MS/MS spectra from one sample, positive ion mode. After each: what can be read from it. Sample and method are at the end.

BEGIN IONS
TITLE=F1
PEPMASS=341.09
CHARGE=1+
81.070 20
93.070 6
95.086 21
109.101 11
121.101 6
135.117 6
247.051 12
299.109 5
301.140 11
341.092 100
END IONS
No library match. Formula: undetermined. Fragments with one fitting formula: 135.117 C10H15+, 109.101 C8H13+, 95.086 C7H11+. It comes off at 2453 s.

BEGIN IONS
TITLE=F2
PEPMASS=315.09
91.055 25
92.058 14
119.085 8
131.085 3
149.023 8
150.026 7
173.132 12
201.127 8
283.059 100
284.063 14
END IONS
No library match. Formula: undetermined. Fragments with one fitting formula: 173.132 C13H17+, 119.085 C9H11+, 91.055 C7H7+. It comes off at 2455 s.

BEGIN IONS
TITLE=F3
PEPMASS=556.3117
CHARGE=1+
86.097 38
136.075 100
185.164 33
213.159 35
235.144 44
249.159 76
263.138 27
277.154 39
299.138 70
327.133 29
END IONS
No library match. Formula: undetermined. Fragments with one fitting formula: 136.075 C8H10NO+. It comes off at 2455 s.

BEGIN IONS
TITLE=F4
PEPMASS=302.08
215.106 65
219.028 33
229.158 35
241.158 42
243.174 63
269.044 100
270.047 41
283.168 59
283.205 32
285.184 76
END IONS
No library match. Formula: undetermined. It comes off at 2457 s.

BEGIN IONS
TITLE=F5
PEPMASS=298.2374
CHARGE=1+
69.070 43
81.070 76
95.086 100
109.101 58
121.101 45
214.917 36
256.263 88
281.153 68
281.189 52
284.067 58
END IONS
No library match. Formula: undetermined. Fragments with one fitting formula: 109.101 C8H13+, 95.086 C7H11+. It comes off at 2458 s.

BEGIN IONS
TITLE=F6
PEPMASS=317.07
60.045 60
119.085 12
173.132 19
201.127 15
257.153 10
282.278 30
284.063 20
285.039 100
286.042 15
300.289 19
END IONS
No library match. Formula: undetermined. Fragments with one fitting formula: 119.085 C9H11+. It comes off at 2459 s.

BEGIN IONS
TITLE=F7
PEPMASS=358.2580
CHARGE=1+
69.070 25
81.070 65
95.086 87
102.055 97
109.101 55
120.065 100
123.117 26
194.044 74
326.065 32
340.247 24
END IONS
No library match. Formula: undetermined. Fragments with one fitting formula: 123.117 C9H15+, 120.065 C4H10NO3+, 109.101 C8H13+, 102.055 C4H8NO2+, 95.086 C7H11+. It comes off at 2461 s.

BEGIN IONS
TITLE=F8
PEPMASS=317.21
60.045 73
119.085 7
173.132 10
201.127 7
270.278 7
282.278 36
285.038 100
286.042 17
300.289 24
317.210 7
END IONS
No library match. Formula: undetermined. Fragments with one fitting formula: 173.132 C13H17+, 119.085 C9H11+. It comes off at 2463 s.

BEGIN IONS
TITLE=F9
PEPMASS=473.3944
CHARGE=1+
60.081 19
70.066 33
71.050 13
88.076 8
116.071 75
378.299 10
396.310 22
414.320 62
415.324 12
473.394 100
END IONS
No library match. Formula: undetermined. Fragments with one fitting formula: 116.071 C5H10NO2+. It comes off at 2464 s.

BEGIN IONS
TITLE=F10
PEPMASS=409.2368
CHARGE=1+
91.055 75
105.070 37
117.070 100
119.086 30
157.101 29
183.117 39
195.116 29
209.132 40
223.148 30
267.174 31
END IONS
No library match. Formula: undetermined. Fragments with one fitting formula: 157.101 C12H13+, 119.086 C9H11+, 117.070 C9H9+, 105.070 C8H9+, 91.055 C7H7+. It comes off at 2464 s.

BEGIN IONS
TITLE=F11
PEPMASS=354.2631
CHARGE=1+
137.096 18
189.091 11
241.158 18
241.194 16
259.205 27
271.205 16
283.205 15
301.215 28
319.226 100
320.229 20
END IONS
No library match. Formula: undetermined. Fragments with one fitting formula: 137.096 C9H13O+. It comes off at 2464 s.

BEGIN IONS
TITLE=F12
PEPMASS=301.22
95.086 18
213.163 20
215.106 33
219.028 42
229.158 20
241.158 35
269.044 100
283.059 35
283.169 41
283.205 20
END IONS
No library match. Formula: undetermined. Fragments with one fitting formula: 95.086 C7H11+. It comes off at 2465 s.

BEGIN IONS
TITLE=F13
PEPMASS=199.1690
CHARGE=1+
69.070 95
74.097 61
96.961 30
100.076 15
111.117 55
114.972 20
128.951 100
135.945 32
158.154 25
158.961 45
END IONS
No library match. Formula: undetermined. Fragments with one fitting formula: 158.154 C9H20NO+, 111.117 C8H15+. It comes off at 2467 s.

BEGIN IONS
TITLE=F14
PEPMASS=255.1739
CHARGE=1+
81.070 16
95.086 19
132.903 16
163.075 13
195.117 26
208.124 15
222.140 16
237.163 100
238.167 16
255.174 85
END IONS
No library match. Formula: undetermined. Fragments with one fitting formula: 95.086 C7H11+. It comes off at 2467 s.

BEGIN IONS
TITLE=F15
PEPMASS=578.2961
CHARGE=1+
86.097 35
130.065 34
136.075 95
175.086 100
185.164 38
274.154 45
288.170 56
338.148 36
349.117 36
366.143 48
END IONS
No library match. Formula: undetermined. Fragments with one fitting formula: 136.075 C8H10NO+, 130.065 C9H8N+, 86.097 C5H12N+. It comes off at 2468 s.

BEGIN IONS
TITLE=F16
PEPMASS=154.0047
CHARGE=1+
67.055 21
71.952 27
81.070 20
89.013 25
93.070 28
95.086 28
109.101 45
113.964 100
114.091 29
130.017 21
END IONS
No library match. Formula: undetermined. It comes off at 2468 s.

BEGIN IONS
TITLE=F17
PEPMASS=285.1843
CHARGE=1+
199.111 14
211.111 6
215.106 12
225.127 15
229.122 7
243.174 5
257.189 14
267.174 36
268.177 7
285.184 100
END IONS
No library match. Formula: undetermined. It comes off at 2470 s.

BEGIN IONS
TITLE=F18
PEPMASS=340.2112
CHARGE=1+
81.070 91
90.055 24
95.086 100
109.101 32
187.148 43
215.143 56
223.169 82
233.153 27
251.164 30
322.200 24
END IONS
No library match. Formula: undetermined. Fragments with one fitting formula: 109.101 C8H13+, 95.086 C7H11+, 90.055 C3H8NO2+. It comes off at 2470 s.

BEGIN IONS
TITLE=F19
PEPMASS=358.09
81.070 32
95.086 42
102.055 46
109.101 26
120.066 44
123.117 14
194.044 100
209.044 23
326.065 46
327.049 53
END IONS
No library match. Formula: undetermined. Fragments with one fitting formula: 123.117 C9H15+, 120.066 C4H10NO3+, 109.101 C8H13+, 102.055 C4H8NO2+, 95.086 C7H11+. It comes off at 2471 s.

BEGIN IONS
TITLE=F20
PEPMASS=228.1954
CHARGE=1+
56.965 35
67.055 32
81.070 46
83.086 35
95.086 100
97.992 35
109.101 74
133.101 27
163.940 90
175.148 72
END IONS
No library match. Formula: undetermined. Fragments with one fitting formula: 109.101 C8H13+, 95.086 C7H11+. It comes off at 2472 s.

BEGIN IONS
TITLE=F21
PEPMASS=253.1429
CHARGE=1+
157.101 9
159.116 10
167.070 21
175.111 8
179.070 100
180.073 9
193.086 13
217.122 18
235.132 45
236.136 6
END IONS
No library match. Formula: undetermined. Fragments with one fitting formula: 159.116 C12H15+. It comes off at 2472 s.

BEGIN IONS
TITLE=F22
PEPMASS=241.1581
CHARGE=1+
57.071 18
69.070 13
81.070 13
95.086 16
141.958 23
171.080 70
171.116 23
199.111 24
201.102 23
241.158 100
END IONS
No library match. Formula: undetermined. Fragments with one fitting formula: 171.116 C13H15+, 95.086 C7H11+. It comes off at 2474 s.

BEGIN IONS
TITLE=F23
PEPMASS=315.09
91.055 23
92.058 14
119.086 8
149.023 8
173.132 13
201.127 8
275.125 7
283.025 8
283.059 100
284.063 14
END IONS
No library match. Formula: undetermined. Fragments with one fitting formula: 173.132 C13H17+, 119.086 C9H11+, 91.055 C7H7+. It comes off at 2476 s.

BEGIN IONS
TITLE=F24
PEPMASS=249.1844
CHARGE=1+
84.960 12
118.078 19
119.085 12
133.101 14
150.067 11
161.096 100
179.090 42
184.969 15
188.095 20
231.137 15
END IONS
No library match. Formula: undetermined. Fragments with one fitting formula: 161.096 C11H13O+, 133.101 C10H13+, 119.085 C9H11+. It comes off at 2476 s.

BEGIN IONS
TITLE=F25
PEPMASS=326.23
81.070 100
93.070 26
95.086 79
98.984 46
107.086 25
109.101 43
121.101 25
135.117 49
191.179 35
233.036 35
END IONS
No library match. Formula: undetermined. Fragments with one fitting formula: 109.101 C8H13+, 107.086 C8H11+, 95.086 C7H11+, 93.070 C7H9+. It comes off at 2477 s.

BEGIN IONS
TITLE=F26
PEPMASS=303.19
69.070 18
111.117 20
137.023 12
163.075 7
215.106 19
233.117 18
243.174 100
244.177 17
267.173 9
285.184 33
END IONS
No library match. Formula: undetermined. Fragments with one fitting formula: 111.117 C8H15+. It comes off at 2477 s.

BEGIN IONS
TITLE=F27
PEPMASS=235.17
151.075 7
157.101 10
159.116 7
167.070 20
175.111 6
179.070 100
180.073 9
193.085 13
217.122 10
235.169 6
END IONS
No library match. Formula: undetermined. Fragments with one fitting formula: 159.116 C12H15+. It comes off at 2479 s.

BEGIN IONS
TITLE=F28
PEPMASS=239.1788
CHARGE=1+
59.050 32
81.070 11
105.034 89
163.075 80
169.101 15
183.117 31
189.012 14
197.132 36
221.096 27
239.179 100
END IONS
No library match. Formula: undetermined. Fragments with one fitting formula: 169.101 C13H13+. It comes off at 2479 s.

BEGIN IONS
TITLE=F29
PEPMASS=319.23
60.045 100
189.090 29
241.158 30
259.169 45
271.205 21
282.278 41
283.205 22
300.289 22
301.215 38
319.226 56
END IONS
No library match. Formula: undetermined. It comes off at 2479 s.

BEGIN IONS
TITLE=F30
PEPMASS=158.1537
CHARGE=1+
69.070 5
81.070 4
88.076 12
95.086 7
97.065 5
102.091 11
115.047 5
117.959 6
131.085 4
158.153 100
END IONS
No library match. Formula: undetermined. Fragments with one fitting formula: 102.091 C5H12NO+, 88.076 C4H10NO+. It comes off at 2480 s.

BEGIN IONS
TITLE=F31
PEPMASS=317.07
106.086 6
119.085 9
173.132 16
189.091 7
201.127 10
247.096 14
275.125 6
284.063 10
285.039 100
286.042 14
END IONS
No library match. Formula: undetermined. Fragments with one fitting formula: 119.085 C9H11+, 106.086 C4H12NO2+. It comes off at 2481 s.

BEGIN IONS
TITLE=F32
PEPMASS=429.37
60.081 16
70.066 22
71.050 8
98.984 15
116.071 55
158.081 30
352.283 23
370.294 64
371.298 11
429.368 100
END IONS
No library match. Formula: undetermined. Fragments with one fitting formula: 158.081 C7H12NO3+, 116.071 C5H10NO2+. It comes off at 2482 s.

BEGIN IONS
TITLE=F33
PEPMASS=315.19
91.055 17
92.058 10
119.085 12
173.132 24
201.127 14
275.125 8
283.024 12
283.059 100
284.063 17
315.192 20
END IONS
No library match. Formula: undetermined. Fragments with one fitting formula: 173.132 C13H17+, 119.085 C9H11+, 91.055 C7H7+. It comes off at 2482 s.

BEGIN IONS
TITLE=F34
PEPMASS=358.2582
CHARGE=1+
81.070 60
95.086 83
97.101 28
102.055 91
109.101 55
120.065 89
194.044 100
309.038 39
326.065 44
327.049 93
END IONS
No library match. Formula: undetermined. Fragments with one fitting formula: 120.065 C4H10NO3+, 109.101 C8H13+, 102.055 C4H8NO2+, 97.101 C7H13+, 95.086 C7H11+. It comes off at 2483 s.

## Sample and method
Sample origin: Aspergillus wentii
MS platform: Q Exactive
Project: FAC-MS A terreus
